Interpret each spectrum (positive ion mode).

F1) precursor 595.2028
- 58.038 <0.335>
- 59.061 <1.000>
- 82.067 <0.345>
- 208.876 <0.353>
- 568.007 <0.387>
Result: Ion formula probably C28H28N8NaO6+. RT 290 s.

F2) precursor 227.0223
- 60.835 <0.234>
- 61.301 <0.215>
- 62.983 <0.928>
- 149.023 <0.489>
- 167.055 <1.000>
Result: Likely siloxane background ion. The spectrum may be mixed. RT 290 s.

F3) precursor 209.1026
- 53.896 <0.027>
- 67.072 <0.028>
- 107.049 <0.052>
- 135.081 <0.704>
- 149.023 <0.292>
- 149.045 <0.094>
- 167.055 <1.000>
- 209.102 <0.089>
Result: Ion formula probably C8H17O6+. The spectrum may be mixed. RT 291 s.
Candidates for C8H16O6 [M+H]+, with the chance of each: propan-2-yl (2S,3R,4R)-2,3,4,5-tetrahydroxypentanoate, CC(C)OC(=O)C(O)C(O)C(O)CO, p=0.19; none of these, p=0.81
Assigned peaks: 107.049 C7H7O+ (loss of CH10O5); 149.045 C5H9O5+ (loss of C3H8O); 167.055 C5H11O6+ (loss of C3H6); 209.102 precursor

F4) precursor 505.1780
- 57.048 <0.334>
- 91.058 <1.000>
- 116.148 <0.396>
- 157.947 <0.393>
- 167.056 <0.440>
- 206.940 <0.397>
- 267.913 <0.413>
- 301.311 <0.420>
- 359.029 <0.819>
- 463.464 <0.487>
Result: Likely siloxane background ion. This scan alone may not settle the call. RT 291 s.

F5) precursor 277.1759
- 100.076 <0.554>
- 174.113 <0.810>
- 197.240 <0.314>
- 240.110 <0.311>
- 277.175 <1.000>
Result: Ion formula probably C12H25N2O5+. RT 291 s.
Assigned peaks: 100.076 C5H10NO+ (loss of C7H15NO4); 174.113 C8H16NO3+ (loss of C4H9NO2); 277.175 precursor

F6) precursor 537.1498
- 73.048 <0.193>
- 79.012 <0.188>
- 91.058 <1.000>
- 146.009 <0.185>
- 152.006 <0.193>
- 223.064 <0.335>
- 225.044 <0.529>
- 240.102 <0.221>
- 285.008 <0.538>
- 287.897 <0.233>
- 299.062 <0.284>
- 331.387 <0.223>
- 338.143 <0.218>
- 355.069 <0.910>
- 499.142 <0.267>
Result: Likely siloxane background ion. RT 292 s.

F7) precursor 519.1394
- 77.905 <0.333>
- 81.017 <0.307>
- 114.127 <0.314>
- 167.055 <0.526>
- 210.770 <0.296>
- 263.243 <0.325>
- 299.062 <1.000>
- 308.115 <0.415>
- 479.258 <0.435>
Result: Likely siloxane background ion. This scan alone may not settle the call. RT 292 s.

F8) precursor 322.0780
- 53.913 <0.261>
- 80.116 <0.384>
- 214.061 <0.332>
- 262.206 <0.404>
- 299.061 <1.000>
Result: Likely siloxane background ion. This scan alone may not settle the call. RT 293 s.

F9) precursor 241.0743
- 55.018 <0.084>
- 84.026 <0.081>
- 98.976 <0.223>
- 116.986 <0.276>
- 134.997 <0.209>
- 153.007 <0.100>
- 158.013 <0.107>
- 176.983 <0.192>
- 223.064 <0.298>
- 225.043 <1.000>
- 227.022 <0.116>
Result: Likely siloxane background ion. The spectrum may be mixed. RT 293 s.

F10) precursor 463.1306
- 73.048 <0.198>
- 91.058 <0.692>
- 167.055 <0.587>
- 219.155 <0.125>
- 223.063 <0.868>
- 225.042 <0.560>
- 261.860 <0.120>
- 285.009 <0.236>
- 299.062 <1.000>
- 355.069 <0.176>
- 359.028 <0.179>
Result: Ion formula probably C23H22F3N2O3S+. RT 293 s.
Assigned peaks: 91.058 C4H11S+; 223.063 C14H9NO2+•; 299.062 C16H13NO3S+•; 355.069 C19H10F3N2O2+ (loss of C4H12OS)

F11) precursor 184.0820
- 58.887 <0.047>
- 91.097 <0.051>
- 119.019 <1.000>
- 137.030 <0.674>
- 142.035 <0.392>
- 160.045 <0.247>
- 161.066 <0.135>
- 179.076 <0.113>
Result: Probably not a sample metabolite as such: magnesium adduct ion, MgC7H14NO3+. RT 294 s.

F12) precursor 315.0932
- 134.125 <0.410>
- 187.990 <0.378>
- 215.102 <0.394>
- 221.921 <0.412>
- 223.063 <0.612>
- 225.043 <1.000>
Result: Likely siloxane background ion. This scan alone may not settle the call. RT 294 s.

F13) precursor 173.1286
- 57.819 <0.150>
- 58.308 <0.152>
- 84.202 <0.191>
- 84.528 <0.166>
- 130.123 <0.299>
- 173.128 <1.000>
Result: Ion formula C8H17N2O2+; adduct and structure open. This scan alone may not settle the call. The spectrum may be mixed. RT 294 s.

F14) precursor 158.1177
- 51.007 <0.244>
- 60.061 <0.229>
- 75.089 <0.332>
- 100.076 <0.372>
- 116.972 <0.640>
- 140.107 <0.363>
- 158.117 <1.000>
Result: Ion formula C8H16NO2+; adduct and structure open. The spectrum may be mixed. RT 294 s.

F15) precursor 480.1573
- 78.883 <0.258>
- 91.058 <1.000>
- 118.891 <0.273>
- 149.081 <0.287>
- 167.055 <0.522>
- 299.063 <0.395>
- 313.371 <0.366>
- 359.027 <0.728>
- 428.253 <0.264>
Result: Likely siloxane background ion. RT 295 s.

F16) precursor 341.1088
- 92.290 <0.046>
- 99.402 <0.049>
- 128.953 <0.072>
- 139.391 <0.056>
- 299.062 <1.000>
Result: Likely siloxane background ion. RT 295 s.

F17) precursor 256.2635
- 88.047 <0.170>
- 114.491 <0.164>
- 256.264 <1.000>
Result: Ion formula C16H34NO+; adduct and structure open. This scan alone may not settle the call. RT 295 s.

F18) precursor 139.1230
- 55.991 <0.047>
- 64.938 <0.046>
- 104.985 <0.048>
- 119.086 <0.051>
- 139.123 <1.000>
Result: Ion formula probably C8H15N2+. RT 295 s.

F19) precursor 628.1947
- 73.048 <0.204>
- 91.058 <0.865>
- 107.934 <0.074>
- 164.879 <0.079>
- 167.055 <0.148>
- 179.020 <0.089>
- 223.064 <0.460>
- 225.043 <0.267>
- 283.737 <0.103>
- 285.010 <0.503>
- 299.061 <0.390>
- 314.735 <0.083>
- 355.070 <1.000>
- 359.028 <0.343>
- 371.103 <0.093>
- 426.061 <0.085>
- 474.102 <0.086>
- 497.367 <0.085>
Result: Likely siloxane background ion. RT 295 s.

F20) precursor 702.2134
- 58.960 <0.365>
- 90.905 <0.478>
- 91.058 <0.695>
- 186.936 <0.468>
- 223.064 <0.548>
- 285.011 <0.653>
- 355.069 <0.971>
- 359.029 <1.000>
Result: Likely siloxane background ion. RT 295 s.

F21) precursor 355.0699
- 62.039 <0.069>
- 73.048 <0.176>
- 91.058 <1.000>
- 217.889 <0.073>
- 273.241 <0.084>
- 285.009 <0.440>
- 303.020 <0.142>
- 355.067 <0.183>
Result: Likely siloxane background ion. RT 296 s.

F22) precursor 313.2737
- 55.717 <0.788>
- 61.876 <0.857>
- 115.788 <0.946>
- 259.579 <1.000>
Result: Ion formula probably C19H37O3+. This ion alone may not settle the call. Some main peaks are unassigned, so the spectrum may be mixed. RT 297 s.

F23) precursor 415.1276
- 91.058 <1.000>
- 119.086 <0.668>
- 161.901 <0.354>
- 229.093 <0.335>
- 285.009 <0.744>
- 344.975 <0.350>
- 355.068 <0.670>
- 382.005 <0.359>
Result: Likely siloxane background ion. RT 297 s.

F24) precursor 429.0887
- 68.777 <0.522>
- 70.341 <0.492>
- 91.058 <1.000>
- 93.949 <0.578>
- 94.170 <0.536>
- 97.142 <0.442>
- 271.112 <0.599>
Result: Likely siloxane background ion. This scan alone may not settle the call. RT 297 s.

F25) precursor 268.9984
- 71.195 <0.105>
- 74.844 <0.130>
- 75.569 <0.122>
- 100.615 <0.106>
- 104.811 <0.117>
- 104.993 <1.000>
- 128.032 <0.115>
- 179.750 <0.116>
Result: Probably not a sample metabolite as such: salt cluster ion, C6H9O6Na4+. This scan alone may not settle the call. The spectrum may be mixed. RT 299 s.

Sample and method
Source: Homo sapiens
Instrument: Thermo Scientific Q Exactive Orbitrap
Study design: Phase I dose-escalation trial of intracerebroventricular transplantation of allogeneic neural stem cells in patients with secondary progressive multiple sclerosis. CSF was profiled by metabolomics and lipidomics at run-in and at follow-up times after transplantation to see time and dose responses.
Sample: treatment: intracerebroventricular transplantation of allogeneic neural stem cells; time: 6 months after transplantation; material: cerebrospinal fluid; clinical group: secondary progressive multiple sclerosis; method: lipidomics positive mode
Dataset: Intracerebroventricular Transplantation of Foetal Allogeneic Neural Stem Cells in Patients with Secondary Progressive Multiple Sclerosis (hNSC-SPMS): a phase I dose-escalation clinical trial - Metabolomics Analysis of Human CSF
